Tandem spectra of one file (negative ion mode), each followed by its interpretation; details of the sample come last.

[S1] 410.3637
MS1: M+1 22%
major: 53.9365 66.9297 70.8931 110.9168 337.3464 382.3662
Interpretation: Ion formula C25H48NO3-; adduct and structure open. This scan alone may not settle the call. Retention time: 644 s. CE 30.

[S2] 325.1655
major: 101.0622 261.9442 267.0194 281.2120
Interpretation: Ion formula C17H25O6-; adduct and structure open. This scan alone may not settle the call. The spectrum may be mixed. Retention time: 644 s. CE 30.

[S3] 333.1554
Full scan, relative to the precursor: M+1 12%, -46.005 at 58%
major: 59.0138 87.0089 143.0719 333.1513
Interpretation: Best ion formula, uncertain: C15H25O8-. (p = 0.62). Retention time: 644 s. CE 30.
Peaks: 59.0138: C2H3O2- | 87.0089: C3H3O3- | 143.0719: C7H11O3-

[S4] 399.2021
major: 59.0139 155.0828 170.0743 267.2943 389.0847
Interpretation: Best ion formula, uncertain: C20H31O8-. (p = 0.54) The spectrum may be mixed. Retention time: 644 s. CE 30.
Peaks: 59.0139: C2H3O2- | 170.0743: C12H10O-•

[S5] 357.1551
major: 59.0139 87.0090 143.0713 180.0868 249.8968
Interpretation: Best ion formula, uncertain: C17H25O8-. (p = 0.89) The spectrum may be mixed. Retention time: 645 s. CE 30.
Peaks: 59.0139: C2H3O2- | 87.0090: C3H3O3- | 143.0713: C7H11O3-

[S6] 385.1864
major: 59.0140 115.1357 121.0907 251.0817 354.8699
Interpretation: Best ion formula, uncertain: C19H29O8-. The spectrum may be mixed. Retention time: 645 s. CE 30.

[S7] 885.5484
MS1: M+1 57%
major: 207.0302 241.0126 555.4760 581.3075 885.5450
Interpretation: Likely formula C47H83O13P ([M-H]-, ion C47H82O13P-). Retention time: 645 s. CE 30.

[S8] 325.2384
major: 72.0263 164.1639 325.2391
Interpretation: Best ion formula, uncertain: C19H33O4-. This scan alone may not settle the call. The spectrum may be mixed. Retention time: 645 s. CE 30.

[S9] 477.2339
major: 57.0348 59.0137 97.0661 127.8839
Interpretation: Best ion formula, uncertain: C22H37O11-. (p = 0.54) The spectrum may be mixed. Retention time: 645 s. CE 30.
Peaks: 57.0348: C3H5O- | 59.0137: C2H3O2- | 97.0661: C6H9O-

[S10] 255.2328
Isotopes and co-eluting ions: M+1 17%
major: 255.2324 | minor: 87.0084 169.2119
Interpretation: Best ion formula, uncertain: C16H31O2-. This scan alone may not settle the call. Retention time: 644 s. CE 30.

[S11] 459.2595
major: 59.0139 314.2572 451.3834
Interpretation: Best ion formula, uncertain: C23H39O9-. (p = 0.59) The spectrum may be mixed. Retention time: 643 s. CE 30.
Peaks: 59.0139: C2H3O2-

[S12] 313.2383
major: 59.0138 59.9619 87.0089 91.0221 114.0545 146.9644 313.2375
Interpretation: Best ion formula, uncertain: C18H33O4-. (p = 0.57) The spectrum may be mixed. Retention time: 643 s. CE 30.
Peaks: 59.0138: C2H3O2- | 87.0089: C3H3O3- | 313.2375: precursor

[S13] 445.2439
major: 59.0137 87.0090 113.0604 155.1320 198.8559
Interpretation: Best ion formula, uncertain: C22H37O9-. This scan alone may not settle the call. (p = 0.89) The spectrum may be mixed. Retention time: 645 s. CE 30.
Peaks: 59.0137: C2H3O2- | 87.0090: C3H3O3- | 113.0604: C6H9O2-

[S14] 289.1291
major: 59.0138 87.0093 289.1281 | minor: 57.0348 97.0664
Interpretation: Best ion formula, uncertain: C13H21O7-. (p = 0.77) The spectrum may be mixed. Retention time: 646 s. CE 30.
Peaks: 57.0348: C3H5O- | 59.0138: C2H3O2- | 87.0093: C3H3O3- | 97.0664: C6H9O- | 289.1281: precursor

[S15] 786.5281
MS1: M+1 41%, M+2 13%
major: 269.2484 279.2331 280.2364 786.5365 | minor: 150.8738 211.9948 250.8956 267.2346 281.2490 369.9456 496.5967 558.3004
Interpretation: Tentatively the lipid PS 36:2 (C42H78NO10P, [M-H]-). (p = 0.60). Retention time: 645 s. CE 30.
Peaks: 269.2484: C17H33O2- | 279.2331: C18H31O2- | 281.2490: C18H33O2- | 786.5365: precursor

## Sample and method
Instrument: Thermo Orbitrap ID-X Tribrid
Preparation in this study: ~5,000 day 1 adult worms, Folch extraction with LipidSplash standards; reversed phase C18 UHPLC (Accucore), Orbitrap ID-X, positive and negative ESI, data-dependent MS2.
Sample metadata: run type: pooled QC; method: negative mode lipidomics, C18; material: Worms; chromatography: Reversed phase; Thermo Accucore Vanquish C18+ UHPLC (100 x 2.1mm, 1.5um)
Data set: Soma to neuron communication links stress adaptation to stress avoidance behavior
